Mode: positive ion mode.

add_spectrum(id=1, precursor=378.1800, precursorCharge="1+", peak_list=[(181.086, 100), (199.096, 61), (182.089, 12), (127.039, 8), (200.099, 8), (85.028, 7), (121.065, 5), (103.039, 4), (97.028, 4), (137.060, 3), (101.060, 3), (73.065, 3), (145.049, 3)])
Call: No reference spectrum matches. No confident formula. By mass alone: 127.039 C6H7O3+, 85.028 C4H5O2+. Observed at 84 s.

add_spectrum(id=2, precursor=204.1591, precursorCharge="1+", peak_list=[(123.080, 100, "C8H11O+ (C2H11NO2 lost)"), (151.075, 60), (169.086, 40), (187.097, 31), (95.086, 22, "C7H11+ (C3H11NO3 lost)"), (141.091, 19, "C8H13O2+ (C2H9NO lost)"), (81.070, 14, "C6H9+ (C4H13NO3 lost)"), (126.055, 12), (138.055, 9), (105.070, 9, "C8H9+ (C2H13NO3 lost)"), (79.054, 7, "C6H7+ (C4H15NO3 lost)"), (84.045, 6), (97.065, 5, "C6H9O+ (C4H13NO2 lost)"), (163.940, 5)])
Call: C10H22NO3+; most likely C10H18O3 as [M+NH4]+. No structure assigned. Estimated probability 0.77. Observed at 85 s.

add_spectrum(id=3, precursor=211.0958, precursorCharge="1+", peak_list=[(149.060, 100, "C9H9O2+ (C2H6O2 lost)"), (105.034, 57, "C7H5O+ (C4H10O3 lost)"), (150.063, 11), (211.095, 8, "precursor"), (151.076, 6, "C9H11O2+ (C2H4O2 lost)"), (193.086, 6, "C11H13O3+ (H2O lost)"), (167.071, 5, "C9H11O3+ (C2H4O lost)"), (95.085, 4, "C7H11+ (C4H4O4 lost)"), (109.065, 4, "C7H9O+ (C4H6O3 lost)"), (87.044, 4, "C4H7O2+ (C7H8O2 lost)"), (96.044, 4), (106.037, 4), (123.080, 3), (95.049, 3)])
Call: Tentatively 2-(2-Hydroxyethoxy)ethyl benzoate, O=C(OCCOCCO)c1ccccc1 or a related isomer (C11H14O4, [M+H]+). Class: Benzene and substituted derivatives. Estimated probability 0.52. Observed at 85 s.
Structure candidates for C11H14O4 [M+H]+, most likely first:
2-(2-Hydroxyethoxy)ethyl benzoate, O=C(OCCOCCO)c1ccccc1 (42%)
other (58%)

add_spectrum(id=4, precursor=239.1291, precursorCharge="1+", peak_list=[(89.060, 100, "C4H9O2+ (C9H10O2 lost)"), (105.034, 49, "C7H5O+ (C6H14O3 lost)"), (163.075, 44, "C10H11O2+ (C3H8O2 lost)"), (239.126, 42, "precursor"), (133.086, 35, "C6H13O3+ (C7H6O lost)"), (59.050, 26, "C3H7O+ (C10H12O3 lost)"), (195.122, 25), (139.039, 22, "C7H7O3+ (C6H12O lost)"), (73.029, 19, "C3H5O2+ (C10H14O2 lost)"), (123.044, 11, "C7H7O2+ (C6H12O2 lost)"), (149.060, 6, "C9H9O2+ (C4H10O2 lost)"), (128.986, 6), (164.079, 6), (221.117, 6, "C13H17O3+ (H2O lost)")])
Call: C13H19O4+; most likely C13H18O4 as [M+H]+. No structure assigned. A better scan would help confirm this. Estimated probability 0.76. Observed at 85 s.

add_spectrum(id=5, precursor=207.1385, precursorCharge="1+", peak_list=[(84.960, 100), (155.107, 64, "C9H15O2+ (C4H4 lost)"), (143.997, 56), (149.060, 49, "C9H9O2+ (C4H10 lost)"), (149.096, 49, "C10H13O+ (C3H6O lost)"), (184.969, 36), (137.060, 30, "C8H9O2+ (C5H10 lost)"), (125.986, 25), (102.970, 20), (207.138, 14, "precursor"), (123.081, 14, "C8H11O+ (C5H8O lost)"), (105.034, 14, "C7H5O+ (C6H14O lost)"), (147.080, 13, "C10H11O+ (C3H8O lost)"), (95.049, 12, "C6H7O+ (C7H12O lost)")])
Call: C13H19O2+; most likely C13H18O2 as [M+H]+. No structure assigned. Estimated probability 0.90. Observed at 83 s.

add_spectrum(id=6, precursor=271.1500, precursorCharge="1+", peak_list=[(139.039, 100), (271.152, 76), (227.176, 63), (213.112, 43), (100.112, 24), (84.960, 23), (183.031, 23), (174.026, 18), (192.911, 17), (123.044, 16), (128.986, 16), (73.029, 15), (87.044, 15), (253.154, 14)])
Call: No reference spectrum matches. No confident formula. By mass alone: 87.044 C4H7O2+, 73.029 C3H5O2+. Observed at 82 s.

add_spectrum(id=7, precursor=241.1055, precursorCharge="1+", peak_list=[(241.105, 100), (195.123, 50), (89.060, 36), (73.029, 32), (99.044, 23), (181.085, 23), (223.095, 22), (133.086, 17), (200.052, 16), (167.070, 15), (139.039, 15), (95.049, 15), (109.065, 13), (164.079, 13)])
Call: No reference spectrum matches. No confident formula. Mass differences fit H2O to 223.095, C2H4O2 to 181.085. By mass alone: 109.065 C7H9O+, 99.044 C5H7O2+, 89.060 C4H9O2+, 73.029 C3H5O2+. Commonly read as 89.060 (polyethylene glycol unit), though other structures fit. Observed at 82 s.

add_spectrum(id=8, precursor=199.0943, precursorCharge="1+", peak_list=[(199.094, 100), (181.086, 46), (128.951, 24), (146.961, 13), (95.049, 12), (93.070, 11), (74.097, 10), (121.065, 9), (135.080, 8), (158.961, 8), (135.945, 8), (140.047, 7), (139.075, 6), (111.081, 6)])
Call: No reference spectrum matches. No confident formula. Observed at 83 s.

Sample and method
Sample origin: Homo sapiens
Instrument: Q Exactive
Sample metadata: method: C18 reverse phase, positive ESI, Q Exactive; extract: ethanol-water (9:1); time: day 7; material: oral cavity swab
Tags: SEED, untargeted metabolomics, fecal
Repository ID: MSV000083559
